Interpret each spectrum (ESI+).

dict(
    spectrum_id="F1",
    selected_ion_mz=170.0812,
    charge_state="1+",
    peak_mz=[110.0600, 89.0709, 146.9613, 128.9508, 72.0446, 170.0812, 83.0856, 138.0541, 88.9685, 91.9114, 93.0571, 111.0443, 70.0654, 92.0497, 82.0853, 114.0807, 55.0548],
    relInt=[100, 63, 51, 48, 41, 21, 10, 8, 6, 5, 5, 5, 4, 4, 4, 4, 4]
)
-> Composition C8H12NO3+; not identified further. tR 157 s.

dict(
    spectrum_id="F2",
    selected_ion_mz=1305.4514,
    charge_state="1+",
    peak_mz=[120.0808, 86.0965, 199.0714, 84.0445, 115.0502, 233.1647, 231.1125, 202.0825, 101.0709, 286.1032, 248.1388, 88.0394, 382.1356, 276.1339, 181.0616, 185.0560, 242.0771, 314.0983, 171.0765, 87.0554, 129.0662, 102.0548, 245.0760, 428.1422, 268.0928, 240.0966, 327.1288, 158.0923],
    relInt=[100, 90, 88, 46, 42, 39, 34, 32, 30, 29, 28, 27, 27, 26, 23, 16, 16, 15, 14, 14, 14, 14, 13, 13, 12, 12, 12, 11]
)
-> Low-mass fragments fit 171.0765 C7H11N2O3+, 158.0923 C6H12N3O2+, 129.0662 C5H9N2O2+, 120.0808 C8H10N+, 115.0502 C4H7N2O2+, 102.0548 C4H8NO2+, 101.0709 C4H9N2O+, 88.0394 C3H6NO2+, 87.0554 C3H7N2O+, 86.0965 C5H12N+, 84.0445 C4H6NO+. tR 162 s.

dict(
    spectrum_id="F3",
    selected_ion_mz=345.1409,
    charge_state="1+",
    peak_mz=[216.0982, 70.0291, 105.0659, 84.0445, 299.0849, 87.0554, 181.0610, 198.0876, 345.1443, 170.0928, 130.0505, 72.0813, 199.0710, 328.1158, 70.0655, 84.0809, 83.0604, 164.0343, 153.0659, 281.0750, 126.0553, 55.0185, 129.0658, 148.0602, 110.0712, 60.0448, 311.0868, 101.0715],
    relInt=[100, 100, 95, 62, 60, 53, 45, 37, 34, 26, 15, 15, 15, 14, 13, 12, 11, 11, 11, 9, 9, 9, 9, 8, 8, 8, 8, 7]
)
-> Tentative composition C13H21N4O7+. tR 145 s.
Annotated peaks: 345.1443 precursor; 216.0982 C8H14N3O4+; 199.0710 C8H11N2O4+; 198.0876 C8H12N3O3+; 181.0610 C8H9N2O3+; 170.0928 C7H12N3O2+; 164.0343 C8H6NO3+; 153.0659 C7H9N2O2+; 148.0602 C5H10NO4+; 130.0505 C5H8NO3+; 129.0658 C5H9N2O2+; 126.0553 C6H8NO2+; 110.0712 C5H8N3+; 105.0659 C3H9N2O2+; 101.0715 C4H9N2O+; 87.0554 C3H7N2O+; 84.0809 C5H10N+; 84.0445 C4H6NO+; 83.0604 C4H7N2+; 72.0813 C4H10N+; 70.0655 C4H8N+; 70.0291 C3H4NO+; 60.0448 C2H6NO+; 55.0185 C3H3O+

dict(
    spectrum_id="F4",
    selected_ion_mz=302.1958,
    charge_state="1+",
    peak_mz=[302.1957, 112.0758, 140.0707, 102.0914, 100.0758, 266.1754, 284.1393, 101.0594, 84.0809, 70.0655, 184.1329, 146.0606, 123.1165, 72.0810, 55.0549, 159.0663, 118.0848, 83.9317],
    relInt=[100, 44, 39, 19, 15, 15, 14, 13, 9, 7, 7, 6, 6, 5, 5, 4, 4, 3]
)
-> Ion C15H28NO5+, likely [M+H]+ of C15H27NO5; structure open. tR 157 s.
Annotated peaks: 302.1957 precursor; 266.1754 C15H24NO3+ (loss of 2 H2O); 184.1329 C10H18NO2+; 146.0606 C9H8NO+; 140.0707 C7H10NO2+; 123.1165 C9H15+; 112.0758 C6H10NO+; 102.0914 C5H12NO+; 101.0594 C5H9O2+; 100.0758 C5H10NO+; 84.0809 C5H10N+; 72.0810 C4H10N+; 70.0655 C4H8N+; 55.0549 C4H7+

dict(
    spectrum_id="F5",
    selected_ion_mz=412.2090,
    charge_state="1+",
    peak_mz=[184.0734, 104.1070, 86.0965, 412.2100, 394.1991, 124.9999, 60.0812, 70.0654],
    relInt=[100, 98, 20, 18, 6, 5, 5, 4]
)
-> A weak lead: LPC 9:1;O, C17H34NO8P, [M+H]+. tR 161 s.
Annotated peaks: 412.2100 precursor; 394.1991 C17H33NO7P+ (loss of H2O); 184.0734 C5H15NO4P+; 124.9999 C2H6O4P+; 104.1070 C5H14NO+; 86.0965 C5H12N+; 60.0812 C3H10N+

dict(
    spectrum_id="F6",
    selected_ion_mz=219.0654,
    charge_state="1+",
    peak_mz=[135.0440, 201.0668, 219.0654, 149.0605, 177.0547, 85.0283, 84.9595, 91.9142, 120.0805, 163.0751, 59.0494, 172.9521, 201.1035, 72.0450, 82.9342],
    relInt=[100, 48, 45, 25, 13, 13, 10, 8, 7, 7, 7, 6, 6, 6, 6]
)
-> Tentative composition C12H11O4+. tR 152 s.
Annotated peaks: 219.0654 precursor; 177.0547 C10H9O3+ (loss of C2H2O); 163.0751 C10H11O2+ (loss of C2O2); 149.0605 C9H9O2+ (loss of C3H2O2); 135.0440 C8H7O2+ (loss of C4H4O2); 85.0283 C4H5O2+
Ranked candidates for C12H10O4 [M+H]+: 3-acetyl-8-methoxy-2H-chromen-2-one, COc1cccc2cc(C(C)=O)c(=O)oc12 (11%); 4-hydroxy-6-(4-methoxyphenyl)pyran-2-one, COc1ccc(-c2cc(O)cc(=O)o2)cc1 (8%); 4-hydroxy-6-(3-methoxyphenyl)pyran-2-one, COc1cccc(-c2cc(O)cc(=O)o2)c1 (4%); something else (77%)

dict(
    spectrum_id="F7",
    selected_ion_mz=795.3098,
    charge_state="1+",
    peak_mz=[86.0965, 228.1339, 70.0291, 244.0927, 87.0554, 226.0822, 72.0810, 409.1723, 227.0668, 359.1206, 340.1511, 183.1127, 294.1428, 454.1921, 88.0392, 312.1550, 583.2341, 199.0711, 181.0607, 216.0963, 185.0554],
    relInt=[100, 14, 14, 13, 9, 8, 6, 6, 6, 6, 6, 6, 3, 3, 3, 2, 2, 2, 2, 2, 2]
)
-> Low-mass fragments fit 87.0554 C3H7N2O+, 86.0965 C5H12N+, 72.0810 C4H10N+, 70.0291 C3H4NO+. tR 154 s.

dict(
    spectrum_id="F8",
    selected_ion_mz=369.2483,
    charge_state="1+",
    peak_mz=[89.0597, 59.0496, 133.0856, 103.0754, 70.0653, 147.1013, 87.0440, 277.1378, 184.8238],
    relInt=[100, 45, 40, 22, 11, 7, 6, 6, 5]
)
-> Low-mass fragments fit 147.1013 C7H15O3+, 103.0754 C5H11O2+, 89.0597 C4H9O2+, 87.0440 C4H7O2+, 70.0653 C4H8N+, 59.0496 C3H7O+. tR 185 s.

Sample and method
Source: Homo sapiens
Mass spectrometer: Q Exactive
Preparation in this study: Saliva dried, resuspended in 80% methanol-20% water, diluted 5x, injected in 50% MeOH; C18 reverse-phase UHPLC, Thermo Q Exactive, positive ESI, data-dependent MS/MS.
Material: saliva
Extract: 80% methanol
Time: 19:00 h
Project: SEED - Saliva Dataset
